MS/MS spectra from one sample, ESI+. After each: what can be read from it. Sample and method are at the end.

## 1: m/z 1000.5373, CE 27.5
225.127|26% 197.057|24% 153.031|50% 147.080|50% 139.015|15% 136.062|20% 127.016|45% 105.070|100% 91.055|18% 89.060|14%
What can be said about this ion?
By mass alone: 136.062 C5H6N5+, 105.070 C8H9+, 91.055 C7H7+, 89.060 C4H9O2+.

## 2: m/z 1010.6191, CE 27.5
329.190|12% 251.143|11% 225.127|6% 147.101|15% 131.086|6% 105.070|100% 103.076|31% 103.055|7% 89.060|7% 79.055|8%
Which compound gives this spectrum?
Tentative composition C57H88NO14+.
Peak assignments: 79.055: C6H7+; 103.055: C8H7+; 103.076: C5H11O2+; 105.070: C8H9+; 131.086: C10H11+; 147.101: C7H15O3+; 225.127: C16H17O+; 251.143: C18H19O+; 329.190: C24H25O+

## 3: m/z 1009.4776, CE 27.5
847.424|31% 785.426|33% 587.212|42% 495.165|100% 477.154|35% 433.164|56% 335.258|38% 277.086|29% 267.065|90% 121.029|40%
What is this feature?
Neutral losses: C6H10O5 to 847.424.

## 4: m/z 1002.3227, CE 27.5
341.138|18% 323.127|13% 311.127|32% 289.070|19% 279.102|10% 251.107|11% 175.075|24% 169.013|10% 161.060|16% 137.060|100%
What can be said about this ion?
Tentative composition C47H56NO23+.
Peak assignments: 137.060: C8H9O2+; 161.060: C10H9O2+; 169.013: C7H5O5+; 175.075: C11H11O2+; 251.107: C17H15O2+; 279.102: C18H15O3+; 289.070: C15H13O6+; 311.127: C19H19O4+; 323.127: C20H19O4+; 341.138: C20H21O5+

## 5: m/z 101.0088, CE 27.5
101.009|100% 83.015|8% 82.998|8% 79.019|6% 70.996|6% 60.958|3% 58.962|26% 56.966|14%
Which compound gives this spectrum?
Neutral losses: H2O to 82.998, C3H6 to 58.962.

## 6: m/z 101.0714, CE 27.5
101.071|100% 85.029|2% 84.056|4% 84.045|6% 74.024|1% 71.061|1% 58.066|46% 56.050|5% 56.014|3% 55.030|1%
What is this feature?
Ion C4H9N2O+, likely [M+H]+ of C4H8N2O; structure open.
Peak assignments: 56.014: C2H2NO+ (loss of C2H7N); 56.050: C3H6N+ (loss of CH3NO); 58.066: C3H8N+ (loss of HNCO); 84.045: C4H6NO+ (loss of NH3); 101.071: C4H9N2O+ (precursor)

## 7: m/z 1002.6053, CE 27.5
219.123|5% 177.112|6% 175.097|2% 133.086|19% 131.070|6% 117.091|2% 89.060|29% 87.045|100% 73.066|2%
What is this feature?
By mass alone: 133.086 C6H13O3+, 131.070 C6H11O3+, 89.060 C4H9O2+, 87.045 C4H7O2+.

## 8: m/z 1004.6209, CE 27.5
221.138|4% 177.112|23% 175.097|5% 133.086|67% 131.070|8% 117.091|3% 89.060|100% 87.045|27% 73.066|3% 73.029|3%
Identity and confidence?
[M+NH4]+ of C44H90O23, probably OCCOCCOCCOCCOCCOCCOCCOCCOCCOCCOCCOCCOCCOCCOCCOCCOCCOCCOCCOCCOCCOCCO.
Chance of each structure for C44H90O23 [M+NH4]+: OCCOCCOCCOCCOCCOCCOCCOCCOCCOCCOCCOCCOCCOCCOCCOCCOCCOCCOCCOCCOCCOCCO, p=75%; none of these, p=25%
Peak assignments: 87.045: C4H7O2+; 89.060: C4H9O2+ (*CCOCCO); 131.070: C6H11O3+; 133.086: C6H13O3+ (*CCOCCOCCO); 175.097: C8H15O4+; 177.112: C8H17O4+ (*CCOCCOCCOCCO)

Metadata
Source given for the study: Scutellaria barbata
Mass spectrometer: Q Exactive
Dataset: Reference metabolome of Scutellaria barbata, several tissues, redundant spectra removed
